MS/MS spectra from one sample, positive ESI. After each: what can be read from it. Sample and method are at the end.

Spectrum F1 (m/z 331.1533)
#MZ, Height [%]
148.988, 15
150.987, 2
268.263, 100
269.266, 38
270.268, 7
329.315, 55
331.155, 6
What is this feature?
Ion formula probably C14H28NaO5S+. This ion alone may not settle the call. Some main peaks are unassigned, so the spectrum may be mixed. tR 5.3 min.

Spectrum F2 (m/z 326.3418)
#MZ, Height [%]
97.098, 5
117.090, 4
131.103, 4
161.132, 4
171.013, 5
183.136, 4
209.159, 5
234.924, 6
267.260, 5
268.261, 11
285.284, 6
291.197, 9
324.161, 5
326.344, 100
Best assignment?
Ion formula probably C21H44NO+. tR 5.4 min.

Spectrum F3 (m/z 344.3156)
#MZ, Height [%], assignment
95.086, 7, C7H11+
112.086, 4, 
242.247, 13, C15H32NO+
276.260, 5, 
278.281, 20, 
279.264, 4, 
288.282, 4, 
291.280, 5, 
306.280, 11, 
308.297, 100, C20H38NO+ (2 H2O lost)
309.296, 31, 
310.298, 5, 
326.303, 26, C20H40NO2+ (H2O lost)
344.313, 29, C20H42NO3+ precursor
Annotation?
Composition C20H42NO3+; not identified further. A better scan would help confirm this. tR 5.4 min.

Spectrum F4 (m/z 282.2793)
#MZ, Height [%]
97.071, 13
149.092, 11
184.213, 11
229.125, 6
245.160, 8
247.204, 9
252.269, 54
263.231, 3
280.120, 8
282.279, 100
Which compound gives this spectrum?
Composition C18H36NO+; not identified further. tR 5.5 min.

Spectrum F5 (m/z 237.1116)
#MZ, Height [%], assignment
83.046, 15, 
101.060, 42, C5H9O2+
119.049, 100, C8H7O+
120.054, 37, 
122.071, 13, 
143.106, 15, 
159.111, 7, 
194.982, 8, 
237.110, 50, C13H17O4+ precursor
Identity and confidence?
Ion C13H17O4+, likely [M+H]+ of C13H16O4; structure open. tR 5.5 min.

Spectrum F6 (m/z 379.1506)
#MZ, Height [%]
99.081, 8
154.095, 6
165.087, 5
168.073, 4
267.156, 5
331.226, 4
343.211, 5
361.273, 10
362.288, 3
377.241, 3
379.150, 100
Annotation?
Ion formula probably C21H24NaO5+. This ion alone may not settle the call. tR 5.5 min.

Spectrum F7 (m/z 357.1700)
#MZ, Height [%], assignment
83.050, 8, C5H7O+
101.054, 9, 
119.048, 100, C8H7O+
120.036, 8, 
178.081, 8, 
219.102, 9, C13H15O3+
237.110, 76, C13H17O4+
238.116, 21, 
281.144, 7, 
317.179, 7, 
321.046, 8, 
321.253, 5, 
332.201, 6, 
355.181, 10, 
Best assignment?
Ion formula probably C21H25O5+. A better scan would help confirm this. tR 5.5 min.

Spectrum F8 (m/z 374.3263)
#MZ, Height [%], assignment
119.049, 4, 
190.091, 7, 
209.112, 8, 
237.112, 61, 
238.115, 7, 
255.230, 100, C16H31O2+
256.228, 10, C15H30NO2+
257.236, 8, 
286.932, 5, 
313.118, 7, 
336.289, 5, 
341.252, 5, 
357.211, 5, 
374.324, 47, C21H44NO4+ precursor
What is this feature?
Tentatively bis(2-hydroxyethyl)-methyl-(2-tetradecanoyloxyethyl)azanium, CCCCCCCCCCCCCC(=O)OCC[N+](C)(CCO)CCO or a related isomer (C21H44NO4, [M]+). tR 5.5 min.
Chance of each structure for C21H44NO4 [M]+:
  bis(2-hydroxyethyl)-methyl-(2-tetradecanoyloxyethyl)azanium, CCCCCCCCCCCCCC(=O)OCC[N+](C)(CCO)CCO: 0.51
  none of these: 0.49

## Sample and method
Species: Homo sapiens
Instrument: maXis
Preparation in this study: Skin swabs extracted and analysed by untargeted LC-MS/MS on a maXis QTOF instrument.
Sample metadata: clinical group: healthy; material: skin swab
Study: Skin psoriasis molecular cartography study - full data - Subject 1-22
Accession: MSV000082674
